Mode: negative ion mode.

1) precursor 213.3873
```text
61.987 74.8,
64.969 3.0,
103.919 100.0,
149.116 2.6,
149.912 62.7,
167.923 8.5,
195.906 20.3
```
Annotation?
Likely inorganic or metal-containing ion. It comes off at 2.6 min. Collision energy 30.

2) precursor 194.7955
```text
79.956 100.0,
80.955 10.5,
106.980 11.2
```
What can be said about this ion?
Likely inorganic or metal-containing ion. This scan alone may not settle the call. The spectrum may be mixed. It comes off at 6.2 min. Collision energy 30.

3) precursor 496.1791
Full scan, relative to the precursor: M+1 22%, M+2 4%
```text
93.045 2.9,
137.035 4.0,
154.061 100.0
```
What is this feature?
Tentative formulas, best first: C18H30N3O13- 0.40. It comes off at 9.4 min. Collision energy 30.

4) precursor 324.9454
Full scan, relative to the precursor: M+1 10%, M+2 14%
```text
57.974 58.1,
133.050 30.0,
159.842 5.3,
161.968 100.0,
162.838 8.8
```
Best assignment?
Likely inorganic or metal-containing ion. It comes off at 5.0 min. Collision energy 30.

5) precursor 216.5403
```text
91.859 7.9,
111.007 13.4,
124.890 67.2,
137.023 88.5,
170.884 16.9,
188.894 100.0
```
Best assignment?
Likely inorganic or metal-containing ion. It comes off at 2.7 min. Collision energy 30.

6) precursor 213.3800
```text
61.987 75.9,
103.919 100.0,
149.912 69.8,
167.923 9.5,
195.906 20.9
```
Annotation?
Likely inorganic or metal-containing ion. It comes off at 3.1 min. Collision energy 30.

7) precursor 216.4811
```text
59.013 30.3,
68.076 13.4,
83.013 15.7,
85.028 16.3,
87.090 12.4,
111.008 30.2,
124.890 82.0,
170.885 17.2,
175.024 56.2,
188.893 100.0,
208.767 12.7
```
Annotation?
Unassigned. It comes off at 2.7 min. Collision energy 30.

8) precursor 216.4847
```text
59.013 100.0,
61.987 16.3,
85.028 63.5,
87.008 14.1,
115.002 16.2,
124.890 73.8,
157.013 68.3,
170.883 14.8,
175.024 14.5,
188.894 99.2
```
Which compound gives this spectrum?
Not annotated. It comes off at 2.9 min. Collision energy 30.

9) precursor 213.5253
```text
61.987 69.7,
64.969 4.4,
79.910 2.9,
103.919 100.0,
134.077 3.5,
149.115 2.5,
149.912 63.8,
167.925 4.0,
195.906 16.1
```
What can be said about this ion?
Likely inorganic or metal-containing ion. It comes off at 2.2 min. Collision energy 30.

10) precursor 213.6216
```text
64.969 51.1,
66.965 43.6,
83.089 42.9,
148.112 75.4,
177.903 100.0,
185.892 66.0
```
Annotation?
Likely inorganic or metal-containing ion. It comes off at 5.8 min. Collision energy 30.

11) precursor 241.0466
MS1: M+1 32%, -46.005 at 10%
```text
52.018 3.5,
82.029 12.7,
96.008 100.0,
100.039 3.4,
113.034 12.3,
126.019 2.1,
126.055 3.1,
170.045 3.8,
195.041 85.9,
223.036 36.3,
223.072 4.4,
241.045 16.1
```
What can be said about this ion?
By mass alone: 96.008 C4H2NO2-, 82.029 C4H4NO-. It comes off at 8.8 min. Collision energy 30.

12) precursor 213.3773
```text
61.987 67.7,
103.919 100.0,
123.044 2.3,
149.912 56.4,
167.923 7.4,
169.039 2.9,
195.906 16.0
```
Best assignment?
Likely inorganic or metal-containing ion. It comes off at 3.2 min. Collision energy 30.

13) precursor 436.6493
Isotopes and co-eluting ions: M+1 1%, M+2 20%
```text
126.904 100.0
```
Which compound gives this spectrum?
Likely inorganic or metal-containing ion. It comes off at 1.2 min. Collision energy 30.

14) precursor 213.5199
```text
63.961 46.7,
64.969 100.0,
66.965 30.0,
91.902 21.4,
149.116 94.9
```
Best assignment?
Likely inorganic or metal-containing ion. It comes off at 6.3 min. Collision energy 30.

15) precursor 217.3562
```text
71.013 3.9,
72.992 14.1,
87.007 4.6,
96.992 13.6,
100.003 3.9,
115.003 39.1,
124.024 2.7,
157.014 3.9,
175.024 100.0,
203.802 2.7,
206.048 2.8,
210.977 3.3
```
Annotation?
No annotation. It comes off at 6.3 min. Collision energy 30.

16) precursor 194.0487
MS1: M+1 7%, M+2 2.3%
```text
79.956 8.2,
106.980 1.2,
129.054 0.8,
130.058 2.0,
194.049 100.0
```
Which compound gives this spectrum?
Tentatively MES, O=S(=O)(O)CCN1CCOCC1 or a related isomer (C6H13NO4S, [M-H]-). It comes off at 7.4 min. Collision energy 30.
Chance of each structure for C6H13NO4S [M-H]-: MES, O=S(=O)(O)CCN1CCOCC1 (0.48); none of these (0.52)
Fragment ions: 194.049 C6H12NO4S- precursor; 129.054 C6H9O3- loss of H3NOS; 106.980 C2H3O3S- loss of C4H9NO

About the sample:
Sample origin: Arabidopsis thaliana
Instrument: Thermo Q Exactive HF hybrid Orbitrap
Method: HILIC amide, negative mode
Material: plant tissue
Dataset: Arabidopsis Nit1 knockout metabolomics
Accession: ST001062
